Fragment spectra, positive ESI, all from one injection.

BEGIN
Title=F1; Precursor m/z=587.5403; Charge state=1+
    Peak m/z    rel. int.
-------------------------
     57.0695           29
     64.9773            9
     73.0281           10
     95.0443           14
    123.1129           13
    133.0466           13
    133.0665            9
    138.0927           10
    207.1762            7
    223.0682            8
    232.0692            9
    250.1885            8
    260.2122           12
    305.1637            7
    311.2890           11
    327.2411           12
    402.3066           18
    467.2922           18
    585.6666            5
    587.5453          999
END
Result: Tentative composition C36H72N2NaO2+. Another ion of the same compound would help confirm this. Elutes at 3.0 min.

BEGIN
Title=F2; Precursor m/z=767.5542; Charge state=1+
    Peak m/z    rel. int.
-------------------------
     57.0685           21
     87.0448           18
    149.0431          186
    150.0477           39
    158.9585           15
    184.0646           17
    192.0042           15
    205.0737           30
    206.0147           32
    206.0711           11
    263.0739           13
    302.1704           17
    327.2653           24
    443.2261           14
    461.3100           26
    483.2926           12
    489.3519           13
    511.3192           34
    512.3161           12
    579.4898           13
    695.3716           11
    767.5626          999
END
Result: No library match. Formula: undetermined. By mass alone: 87.0448 C4H7O2+, 57.0685 C4H9+. Elutes at 3.0 min.

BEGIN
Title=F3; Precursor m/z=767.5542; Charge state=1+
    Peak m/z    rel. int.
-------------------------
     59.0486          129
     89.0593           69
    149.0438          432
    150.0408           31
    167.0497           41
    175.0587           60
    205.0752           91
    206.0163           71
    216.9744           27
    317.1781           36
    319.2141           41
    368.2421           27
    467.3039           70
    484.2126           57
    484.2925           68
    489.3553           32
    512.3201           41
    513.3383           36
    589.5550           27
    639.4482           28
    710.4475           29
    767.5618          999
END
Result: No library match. Formula: undetermined. By mass alone: 89.0593 C4H9O2+, 59.0486 C3H7O+. Often a marker: 89.0593 (polyethylene glycol unit); isomers are possible. Elutes at 3.1 min.

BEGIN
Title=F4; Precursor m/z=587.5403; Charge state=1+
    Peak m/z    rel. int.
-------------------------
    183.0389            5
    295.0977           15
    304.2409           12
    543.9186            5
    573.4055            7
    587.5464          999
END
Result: Tentative composition C36H72N2NaO2+. Another ion of the same compound would help confirm this. Elutes at 3.1 min.

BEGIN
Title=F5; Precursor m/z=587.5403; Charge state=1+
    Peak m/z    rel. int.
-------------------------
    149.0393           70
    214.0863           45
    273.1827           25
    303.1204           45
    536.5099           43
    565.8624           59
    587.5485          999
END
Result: Tentative composition C36H72N2NaO2+. Another ion of the same compound would help confirm this. Elutes at 3.1 min.

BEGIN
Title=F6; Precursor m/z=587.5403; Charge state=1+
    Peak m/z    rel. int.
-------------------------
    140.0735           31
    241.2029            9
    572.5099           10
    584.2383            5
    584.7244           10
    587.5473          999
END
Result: Composition C36H72N2NaO2+; not identified further. Another ion of the same compound would help confirm this. Elutes at 3.1 min.

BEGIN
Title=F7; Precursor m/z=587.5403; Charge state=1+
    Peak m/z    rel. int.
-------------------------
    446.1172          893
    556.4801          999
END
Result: Composition C36H72N2NaO2+; not identified further. Another ion of the same compound would help confirm this. Elutes at 3.2 min.

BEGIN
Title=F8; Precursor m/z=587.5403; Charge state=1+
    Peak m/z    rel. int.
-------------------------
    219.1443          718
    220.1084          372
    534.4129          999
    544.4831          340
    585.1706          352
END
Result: Composition C36H72N2NaO2+; not identified further. Another ion of the same compound would help confirm this. Elutes at 3.2 min.

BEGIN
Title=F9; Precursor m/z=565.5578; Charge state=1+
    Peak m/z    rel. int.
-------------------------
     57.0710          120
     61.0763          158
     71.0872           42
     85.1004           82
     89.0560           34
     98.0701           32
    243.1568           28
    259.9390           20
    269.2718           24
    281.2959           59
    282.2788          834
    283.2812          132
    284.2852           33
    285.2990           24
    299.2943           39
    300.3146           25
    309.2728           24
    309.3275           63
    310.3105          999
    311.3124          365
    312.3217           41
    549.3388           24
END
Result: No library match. Formula: undetermined. By mass alone: 85.1004 C6H13+, 61.0763 C2H9N2+, 57.0710 C4H9+. Elutes at 3.2 min.

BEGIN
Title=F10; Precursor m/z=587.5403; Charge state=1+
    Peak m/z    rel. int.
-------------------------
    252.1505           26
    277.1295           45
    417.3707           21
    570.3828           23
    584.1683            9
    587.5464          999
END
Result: Tentative composition C36H72N2NaO2+. Another ion of the same compound would help confirm this. Elutes at 3.2 min.

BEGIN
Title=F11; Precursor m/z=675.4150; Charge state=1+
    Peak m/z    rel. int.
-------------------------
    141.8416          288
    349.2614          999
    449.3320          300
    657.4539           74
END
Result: Tentative composition C40H60NaO7+. A better scan would help confirm this. Elutes at 3.2 min.

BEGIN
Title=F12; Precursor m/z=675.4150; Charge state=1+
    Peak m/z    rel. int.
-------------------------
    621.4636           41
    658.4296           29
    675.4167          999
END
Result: Tentative composition C40H60NaO7+. A better scan would help confirm this. Elutes at 3.2 min.

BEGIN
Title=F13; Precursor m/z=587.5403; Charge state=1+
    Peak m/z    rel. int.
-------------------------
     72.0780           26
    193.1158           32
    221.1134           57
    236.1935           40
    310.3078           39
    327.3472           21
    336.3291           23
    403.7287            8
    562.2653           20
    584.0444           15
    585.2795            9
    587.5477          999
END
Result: Composition C36H72N2NaO2+; not identified further. Another ion of the same compound would help confirm this. Elutes at 3.2 min.

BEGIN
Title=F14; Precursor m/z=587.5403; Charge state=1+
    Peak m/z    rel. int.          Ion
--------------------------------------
     57.0686           37      C4H9+
     71.0869           70     C5H11+
     73.0467           12
     85.0255           47  C2H6NaO2+
     95.0464           80   C4H8NaO+
    134.1105           48
    135.1195           27
    145.0978           51
    163.1138           46
    165.0564           16
    203.1103           19
    251.0973           17
    259.1658           49
    280.0791           37
    293.0091           33
    324.3326           31
    335.3311           20   C23H43O+
    347.1695           15
    352.1064           27
    353.3437           43  C23H45O2+
    414.3670           15 C26H49NNaO+ (loss of C10H23NO)
    587.5465          999 C36H72N2NaO2+ (precursor)
END
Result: Tentatively N-[2-(hexadecanoylamino)ethyl]octadecanamide, CCCCCCCCCCCCCCCCCC(=O)NCCNC(=O)CCCCCCCCCCCCCCC or a related isomer (C36H72N2O2, [M+Na]+). Another ion of the same compound would help confirm this. Elutes at 3.3 min.

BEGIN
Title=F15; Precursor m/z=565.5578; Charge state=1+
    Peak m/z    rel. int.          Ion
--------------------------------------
     57.0319           69     C3H5O+
     61.0757          131    C2H9N2+
     73.0458           40
     79.0533           39
     81.0727           36
     85.1002           42     C6H13+
    121.9915           38
    132.0927           30
    161.9501           43
    281.2957           95  C18H37N2+
    282.2763          999  C18H36NO+
    283.2821          186
    283.3164           29
    284.2809           45
    299.3001           44
    299.3161           38
    309.3305           84
    310.3081          872  C20H40NO+
    311.3135          212
    312.3256           42  C20H42NO+
    549.5884           40
    565.5652           34 C36H73N2O2+ (precursor)
END
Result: Likely N-[2-(hexadecanoylamino)ethyl]octadecanamide, CCCCCCCCCCCCCCCCCC(=O)NCCNC(=O)CCCCCCCCCCCCCCC or a close isomer (C36H72N2O2, [M+H]+). Elutes at 3.3 min.
Ranked candidates for C36H72N2O2 [M+H]+: N-[2-(hexadecanoylamino)ethyl]octadecanamide, CCCCCCCCCCCCCCCCCC(=O)NCCNC(=O)CCCCCCCCCCCCCCC, p=0.71; something else, p=0.29

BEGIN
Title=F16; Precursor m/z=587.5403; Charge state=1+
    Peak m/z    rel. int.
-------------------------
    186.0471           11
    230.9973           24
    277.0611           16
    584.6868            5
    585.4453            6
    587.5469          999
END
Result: Composition C36H72N2NaO2+; not identified further. Another ion of the same compound would help confirm this. Elutes at 3.3 min.

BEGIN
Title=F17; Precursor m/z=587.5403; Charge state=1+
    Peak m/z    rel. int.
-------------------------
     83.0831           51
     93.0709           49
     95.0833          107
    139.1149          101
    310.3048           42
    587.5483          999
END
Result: Tentative composition C36H72N2NaO2+. Another ion of the same compound would help confirm this. Elutes at 3.3 min.

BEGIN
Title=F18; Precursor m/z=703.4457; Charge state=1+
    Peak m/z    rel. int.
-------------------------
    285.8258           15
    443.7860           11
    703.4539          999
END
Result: Tentative composition C42H64NaO7+. A better scan would help confirm this. Elutes at 3.3 min.

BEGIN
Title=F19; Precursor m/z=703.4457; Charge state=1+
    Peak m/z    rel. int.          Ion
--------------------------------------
    111.0403          999  C4H8NaO2+
    278.1672          200
END
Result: C42H64NaO7+; most likely C42H64O7 as [M+Na]+. No structure assigned. A better scan would help confirm this. Elutes at 3.3 min.
Ranked candidates for C42H64O7 [M+Na]+: CCCCCCCCCCCCCCCCCC(=O)OCC(O)C1OC(c2ccc(C)c(C)c2)OC2COC(c3ccc(C)c(C)c3)OC21, p=0.35; something else, p=0.65

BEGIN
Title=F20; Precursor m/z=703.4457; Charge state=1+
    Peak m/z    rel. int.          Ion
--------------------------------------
     73.0470           29
    107.0157            9
    119.0881            6
    155.1062           23   C9H15O2+
    320.1922           13
    400.2572           12
    419.1884           12
    525.3301           37 C34H46NaO3+ (loss of C8H18O4)
    605.3843            6
    701.5427            5
    703.4551          999 C42H64NaO7+ (precursor)
END
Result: C42H64NaO7+; most likely C42H64O7 as [M+Na]+. No structure assigned. A better scan would help confirm this. Elutes at 3.3 min.
Ranked candidates for C42H64O7 [M+Na]+: CCCCCCCCCCCCCCCCCC(=O)OCC(O)C1OC(c2ccc(C)c(C)c2)OC2COC(c3ccc(C)c(C)c3)OC21, p=0.35; something else, p=0.65

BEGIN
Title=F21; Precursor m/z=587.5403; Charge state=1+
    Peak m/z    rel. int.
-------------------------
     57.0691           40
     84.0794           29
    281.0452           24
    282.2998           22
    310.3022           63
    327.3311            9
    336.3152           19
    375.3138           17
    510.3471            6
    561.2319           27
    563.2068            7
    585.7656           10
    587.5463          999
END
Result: Composition C36H72N2NaO2+; not identified further. Another ion of the same compound would help confirm this. Elutes at 3.4 min.

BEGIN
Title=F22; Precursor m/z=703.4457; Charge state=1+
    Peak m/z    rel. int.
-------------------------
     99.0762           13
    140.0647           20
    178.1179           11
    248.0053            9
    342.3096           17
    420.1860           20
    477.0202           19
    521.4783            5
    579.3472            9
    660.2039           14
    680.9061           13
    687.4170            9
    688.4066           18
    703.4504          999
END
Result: Tentative composition C42H64NaO7+. A better scan would help confirm this. Elutes at 3.4 min.

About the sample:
Organism: Antarctic bacteria
Instrument: Agilent QTOF
Preparation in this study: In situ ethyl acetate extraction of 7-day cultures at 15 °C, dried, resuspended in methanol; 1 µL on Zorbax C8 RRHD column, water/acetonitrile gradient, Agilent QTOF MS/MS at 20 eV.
Medium: ISP2
Treatment: sodium nitroprusside (SNP)
Study: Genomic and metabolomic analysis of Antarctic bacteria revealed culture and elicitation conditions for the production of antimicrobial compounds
